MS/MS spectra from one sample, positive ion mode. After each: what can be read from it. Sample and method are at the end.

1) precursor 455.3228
229.1544: 1.00 = C11H21N2O3+ / 184.0729: 0.22 = C7H10N3O3+ / 199.1805: 0.16 = C11H23N2O+ / 230.1572: 0.15 / 86.0976: 0.15 = C5H12N+ / 104.1077: 0.06 = C5H14NO+ / 183.1499: 0.05 = C10H19N2O+ / 187.1447: 0.03 / 227.1759: 0.02 / 200.1843: 0.02 / 211.1416: 0.02 / 438.2231: 0.02 / 231.1613: 0.02 / 125.0004: 0.01
Best ion formula, uncertain: C23H43N4O5+. (p = 0.79). Eluted at 260 s.

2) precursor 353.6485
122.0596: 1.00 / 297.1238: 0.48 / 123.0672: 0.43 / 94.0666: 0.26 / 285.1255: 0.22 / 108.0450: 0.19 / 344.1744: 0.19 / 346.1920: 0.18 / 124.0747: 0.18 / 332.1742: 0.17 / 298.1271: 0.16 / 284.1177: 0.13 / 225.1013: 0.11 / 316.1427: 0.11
Small ions: 123.0672 C5H7N4+, 108.0450 C6H6NO+. Eluted at 263 s.

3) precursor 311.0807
156.0767: 1.00 = C6H10N3O2+ (*Nc1cc(OC)nc(OC)n1) / 156.0114: 0.39 = C6H6NO2S+ (*S(=O)(=O)c1ccc(N)cc1) / 108.0449: 0.33 = C6H6NO+ / 311.0807: 0.17 = C12H15N4O4S+ (precursor) / 92.0504: 0.13 = C6H6N+ (*c1ccc(N)cc1) / 245.1031: 0.11 = C12H13N4O2+ (H2O2S lost) / 154.0611: 0.10 = C6H8N3O2+ (*Nc1cc(OC)nc(OC)n1) / 218.0226: 0.09 = C6H8N3O4S+ (*S(=O)(=O)Nc1cc(OC)nc(OC)n1) / 173.0587: 0.07 / 157.0795: 0.07 / 155.0680: 0.06 / 230.0799: 0.04 / 127.0507: 0.03 / 141.0539: 0.03
[M+H]+ of C12H14N4O4S, probably Sulfadimethoxine, COc1cc(NS(=O)(=O)c2ccc(N)cc2)nc(OC)n1. Class: Benzene and substituted derivatives. (p = 0.79). Eluted at 286 s.
Structure candidates for C12H14N4O4S [M+H]+, most likely first: Sulfadimethoxine, COc1cc(NS(=O)(=O)c2ccc(N)cc2)nc(OC)n1: 0.79; sulphamoprine, COc1cc(OC)nc(NS(=O)(=O)c2ccc(N)cc2)n1: 0.09; Sulfadoxine, COc1ncnc(NS(=O)(=O)c2ccc(N)cc2)c1OC: 0.05; not listed: 0.07

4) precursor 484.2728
126.0226: 1.00 = C2H8NO3S+ / 323.2368: 0.75 = C23H31O+ / 299.2375: 0.58 = C21H31O+ / 341.2470: 0.49 / 305.2251: 0.36 / 263.1785: 0.33 / 281.2267: 0.28 = C21H29+ / 466.2597: 0.24 / 324.2415: 0.16 / 342.2516: 0.16 / 159.1167: 0.14 = C12H15+ / 199.1477: 0.14 = C15H19+ / 155.0853: 0.13 = C12H11+ / 281.1888: 0.13
Ion C25H42NO6S+, likely [M+H]+ of C25H41NO6S; structure open. Class: Steroids and steroid derivatives. (p = 0.75). Eluted at 291 s.
Structure candidates for C25H41NO6S [M+H]+, most likely first: CC(CC(=O)NCCS(=O)(=O)O)C1CCC2C3C(O)CC4CC(=O)CCC4(C)C3CCC12C (in silico): 0.10; CC12CCC3C(C(O)CC4CC(=O)CCC43C)C1CCC2CCCC(=O)NCCS(=O)(=O)O: 0.03; CC(CC(=O)NCCS(=O)(=O)O)C1CCC2C3C=CC4CC(O)CCC4(C)C3CC(O)C12C (in silico): 0.03; not listed: 0.84

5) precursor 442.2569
184.0732: 1.00 = C5H15NO4P+ / 104.1077: 0.26 = C5H14NO+ / 442.2563: 0.11 = C19H41NO8P+ (precursor) / 125.0001: 0.08 = C2H6O4P+ / 86.0976: 0.06 = C5H12N+ / 185.0763: 0.06 / 424.2454: 0.04 / 259.1906: 0.02 / 258.1099: 0.02 / 166.0636: 0.02 / 149.1327: 0.02 / 105.1106: 0.01
Tentatively the lipid LPC 11:0;O (C19H40NO8P, [M+H]+). (p = 0.62). Eluted at 265 s.

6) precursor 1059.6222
494.2939: 1.00 = C27H44NO5S+ / 495.2972: 0.30 / 512.3043: 0.22 / 530.3144: 0.11 / 496.2945: 0.09 = C23H46NO8S+ / 513.3071: 0.07 / 156.0332: 0.04 / 531.3190: 0.03 / 339.2684: 0.02 / 552.2955: 0.02 / 514.3058: 0.02 / 497.2968: 0.02 / 464.2822: 0.01 / 1059.6210: 0.01 = C54H95N2O14S2+ (precursor)
Best ion formula, uncertain: C54H95N2O14S2+. Class: Steroids and steroid derivatives. (p = 0.75). Eluted at 316 s.
Structure candidates for C27H47NO7S [2M+H]+, most likely first: CC(CCC(=O)NC(CO)CS(=O)(=O)O)C1CCC2C3CCC4CC(O)CCC4(C)C3CC(O)C12C: 0.11; CC(CCC(=O)NC(CO)CS(=O)(=O)O)C1CCC2C3C(O)CC4CC(O)CCC4(C)C3CCC12C (in silico): 0.10; CC(CCC(=O)N(C)CCS(=O)(=O)O)C1CCC2C3C(O)C(O)C4CC(O)CCC4(C)C3CCC12C: 0.06; CC(CCC(=O)NCC(O)CS(=O)(=O)O)C1CCC2C3C(O)CC4CC(O)CCC4(C)C3CCC12C (in silico): 0.04; not listed: 0.69

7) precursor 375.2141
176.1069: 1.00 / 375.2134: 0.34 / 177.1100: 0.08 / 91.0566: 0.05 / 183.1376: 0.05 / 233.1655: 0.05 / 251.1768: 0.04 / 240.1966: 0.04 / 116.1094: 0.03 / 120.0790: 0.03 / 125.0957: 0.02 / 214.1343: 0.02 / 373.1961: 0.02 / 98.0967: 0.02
The ion is C20H32NaO5+. A better scan would help confirm this. Much of the strong signal is not assigned to this ion. Eluted at 312 s.

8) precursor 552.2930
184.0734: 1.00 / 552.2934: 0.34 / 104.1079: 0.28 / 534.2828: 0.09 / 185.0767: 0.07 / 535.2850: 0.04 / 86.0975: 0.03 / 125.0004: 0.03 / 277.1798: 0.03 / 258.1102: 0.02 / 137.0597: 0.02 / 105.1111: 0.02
Ranked ion formulas (unconfirmed): C30H43NNaO7+, score 0.71. Top candidate: [M+Na]+ of C30H43NO7. Assuming C30H43NNaO7+: fragments: 534.2828 C30H41NNaO6+, 184.0734 C10H11NNaO+, 104.1079 C5H14NO+. Eluted at 289 s.

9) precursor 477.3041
229.1553: 1.00 = C11H21N2O3+ / 120.0809: 0.80 = C8H10N+ / 263.1382: 0.55 = C12H20N2NaO3+ / 199.1806: 0.48 = C11H23N2O+ / 215.1395: 0.35 = C10H19N2O3+ / 284.1228: 0.32 = C10H19N3NaO5+ / 86.0974: 0.31 = C5H12N+ / 187.1441: 0.27 = C9H19N2O2+ / 155.0818: 0.25 = C7H11N2O2+ / 188.0696: 0.19 / 227.1742: 0.17 = C10H24N2NaO2+ / 159.0885: 0.14 = C5H11N4O2+ / 185.1638: 0.13 / 397.2057: 0.13
Ion C23H42N4NaO5+, likely [M+Na]+ of C23H42N4O5; structure open. Class: Polypeptides. Another ion of the same compound would help confirm this. (p = 0.88). Eluted at 254 s.

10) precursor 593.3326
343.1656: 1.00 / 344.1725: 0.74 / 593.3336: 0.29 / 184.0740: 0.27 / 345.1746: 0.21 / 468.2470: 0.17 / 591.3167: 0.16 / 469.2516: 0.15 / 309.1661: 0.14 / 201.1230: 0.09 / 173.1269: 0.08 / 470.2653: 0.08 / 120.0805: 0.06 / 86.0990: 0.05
Ion C33H45N4O6+, likely [M+H]+ of C33H44N4O6; structure open. Eluted at 279 s.

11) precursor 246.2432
246.2425: 1.00 = C14H32NO2+ (precursor) / 228.2322: 0.23 = C14H30NO+ (H2O lost) / 106.0874: 0.09 / 88.0771: 0.09 / 102.0934: 0.04 / 184.2063: 0.03 = C12H26N+ (C2H6O2 lost) / 202.2165: 0.02 = C12H28NO+ (C2H4O lost) / 229.2360: 0.02 / 200.1989: 0.02 / 110.0729: 0.02
Best ion formula, uncertain: C14H32NO2+. Class: Fatty Acyls. A better scan would help confirm this. (p = 0.89). Eluted at 296 s.

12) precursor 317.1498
148.0755: 1.00 = C9H10NO+ / 194.0812: 0.65 = C10H12NO3+ / 166.0869: 0.38 = C9H12NO2+ / 134.0603: 0.24 = C8H8NO+ / 176.0691: 0.19 / 136.0780: 0.14 / 149.0798: 0.14 / 229.1323: 0.10 / 177.0748: 0.08 / 167.0871: 0.07 / 120.0793: 0.07 / 122.0611: 0.07 = C7H8NO+ / 86.0977: 0.06 / 135.0671: 0.06
Ion C17H21N2O4+, likely [M+H]+ of C17H20N2O4; structure open. (p = 0.85). Eluted at 275 s.
Structure candidates for C17H20N2O4 [M+H]+, most likely first: Cc1c(C=O)[nH]c(Cc2[nH]c(C=O)c(C)c2CCC(=O)O)c1C (in silico): 0.13; Cc1c(C=O)[nH]c(Cc2[nH]c(C=O)c(CCC(=O)O)c2C)c1C (in silico): 0.03; not listed: 0.84

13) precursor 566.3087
184.0732: 1.00 = C5H15NO4P+ / 566.3084: 0.27 = C26H49NO10P+ (precursor) / 104.1077: 0.26 = C5H14NO+ / 185.0762: 0.06 / 534.2827: 0.04 = C25H45NO9P+ (CH4O lost) / 86.0976: 0.04 / 125.0003: 0.04 / 548.2952: 0.04 / 258.1098: 0.03 / 277.1793: 0.03 / 137.0600: 0.02 / 105.1115: 0.02 / 549.3014: 0.01 / 535.2847: 0.01
Best ion formula, uncertain: C26H49NO10P+. (p = 0.63). Eluted at 312 s.

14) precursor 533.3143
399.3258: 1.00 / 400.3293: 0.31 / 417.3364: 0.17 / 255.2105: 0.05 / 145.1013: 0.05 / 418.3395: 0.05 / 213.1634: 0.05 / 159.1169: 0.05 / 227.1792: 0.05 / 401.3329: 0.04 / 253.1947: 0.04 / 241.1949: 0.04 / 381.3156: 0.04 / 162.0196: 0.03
The ion is C27H49O8S+. Eluted at 332 s.

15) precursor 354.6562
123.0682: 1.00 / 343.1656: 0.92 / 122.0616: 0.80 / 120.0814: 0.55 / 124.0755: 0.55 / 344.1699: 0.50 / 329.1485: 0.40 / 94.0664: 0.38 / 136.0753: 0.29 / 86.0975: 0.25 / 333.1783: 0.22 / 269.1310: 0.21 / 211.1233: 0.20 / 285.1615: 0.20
Small ions: 124.0755 C7H10NO+, 120.0814 C8H10N+. Often a marker: 120.0814 (phenylalanine immonium); isomers are possible. Eluted at 251 s.

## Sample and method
Organism: Kyphosus cinerascens
Mass spectrometer: maXis
Study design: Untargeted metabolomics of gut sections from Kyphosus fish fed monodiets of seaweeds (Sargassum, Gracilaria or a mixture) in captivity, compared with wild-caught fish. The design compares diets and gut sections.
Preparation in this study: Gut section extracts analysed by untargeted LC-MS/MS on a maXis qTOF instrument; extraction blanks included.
Sample: setting: wild-caught; treatment: wild diet; material: gut (foregut or midgut)
Dataset: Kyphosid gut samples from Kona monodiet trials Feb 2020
